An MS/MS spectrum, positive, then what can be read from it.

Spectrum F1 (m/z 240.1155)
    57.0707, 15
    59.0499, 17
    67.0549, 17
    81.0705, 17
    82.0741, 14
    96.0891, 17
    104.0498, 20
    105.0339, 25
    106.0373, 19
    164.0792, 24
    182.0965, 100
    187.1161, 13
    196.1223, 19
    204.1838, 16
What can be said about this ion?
Fragments with one fitting formula: 104.0498 C7H6N+, 81.0705 C6H9+, 67.0549 C5H7+, 59.0499 C3H7O+, 57.0707 C4H9+. It comes off at 6.1 min.

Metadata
Source given for the study: chemicals
Acquired on: Q Exactive Plus
Dose: 0.05 uM
Material: hydroxybupropion
Setting: Metal surface
Time: 2880 min
Data set: Swabbing Project Massive Documents data
